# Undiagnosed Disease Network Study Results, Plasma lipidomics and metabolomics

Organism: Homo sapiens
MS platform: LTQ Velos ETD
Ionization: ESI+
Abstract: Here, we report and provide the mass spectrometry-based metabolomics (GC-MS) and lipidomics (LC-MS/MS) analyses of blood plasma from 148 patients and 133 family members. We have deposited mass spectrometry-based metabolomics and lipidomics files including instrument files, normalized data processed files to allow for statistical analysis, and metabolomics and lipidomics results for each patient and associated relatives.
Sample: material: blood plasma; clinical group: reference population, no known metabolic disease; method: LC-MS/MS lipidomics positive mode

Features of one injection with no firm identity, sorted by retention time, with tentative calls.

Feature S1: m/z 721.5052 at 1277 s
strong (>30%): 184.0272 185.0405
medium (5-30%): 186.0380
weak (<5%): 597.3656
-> Ion formula probably C38H73O12+. This scan alone may not settle the call. Much of the strong signal is not assigned to this ion.

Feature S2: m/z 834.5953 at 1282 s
strong (>30%): 651.5314 775.5239 [C43H77NaO8P+ (C3H9N lost)] 146.9817 [C2H5NaO4P+] 834.5984 [C46H86NNaO8P+ (precursor)]
medium (5-30%): 629.5499 [C41H73O4+] 652.5372 776.5295
-> Ion formula probably C46H86NNaO8P+. Likely class: Glycerophospholipids.

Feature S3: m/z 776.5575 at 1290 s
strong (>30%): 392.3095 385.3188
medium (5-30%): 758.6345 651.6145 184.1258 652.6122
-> Ion formula C45H79NO7P+; adduct and structure open. This scan alone may not settle the call.

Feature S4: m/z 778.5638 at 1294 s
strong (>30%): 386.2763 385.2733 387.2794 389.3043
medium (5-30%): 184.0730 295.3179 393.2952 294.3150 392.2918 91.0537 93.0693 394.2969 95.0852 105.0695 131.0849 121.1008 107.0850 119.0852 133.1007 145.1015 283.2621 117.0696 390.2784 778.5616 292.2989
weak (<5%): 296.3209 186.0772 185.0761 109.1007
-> Small ions: 145.1015 C11H13+, 133.1007 C10H13+, 131.0849 C10H11+, 121.1008 C9H13+, 119.0852 C9H11+, 117.0696 C9H9+, 107.0850 C8H11+, 105.0695 C8H9+, 95.0852 C7H11+, 93.0693 C7H9+, 91.0537 C7H7+.

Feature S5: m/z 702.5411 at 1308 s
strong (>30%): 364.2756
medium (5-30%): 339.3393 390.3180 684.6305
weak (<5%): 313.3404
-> Tentatively the lipid PE 34:0 (C39H78NO8P, [M+H-H2O]+).

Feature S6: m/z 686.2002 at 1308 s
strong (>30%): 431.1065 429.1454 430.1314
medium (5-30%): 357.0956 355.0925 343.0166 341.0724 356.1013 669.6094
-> Reads as siloxane background ion. This scan alone may not settle the call.

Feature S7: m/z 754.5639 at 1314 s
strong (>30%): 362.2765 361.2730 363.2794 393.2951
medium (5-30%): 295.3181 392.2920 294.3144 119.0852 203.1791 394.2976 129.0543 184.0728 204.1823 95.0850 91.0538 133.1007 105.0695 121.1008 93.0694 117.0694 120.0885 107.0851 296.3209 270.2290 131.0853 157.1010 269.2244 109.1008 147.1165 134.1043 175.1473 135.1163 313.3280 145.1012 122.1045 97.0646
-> Small ions: 157.1010 C12H13+, 147.1165 C11H15+, 145.1012 C11H13+, 135.1163 C10H15+, 133.1007 C10H13+, 131.0853 C10H11+, 129.0543 C6H9O3+, 121.1008 C9H13+, 119.0852 C9H11+, 117.0694 C9H9+, 109.1008 C8H13+, 107.0851 C8H11+, 105.0695 C8H9+, 97.0646 C6H9O+, 95.0850 C7H11+, 93.0694 C7H9+, 91.0538 C7H7+.

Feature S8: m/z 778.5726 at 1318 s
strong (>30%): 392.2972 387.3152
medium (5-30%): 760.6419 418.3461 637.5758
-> Ion formula probably C45H81NO7P+.
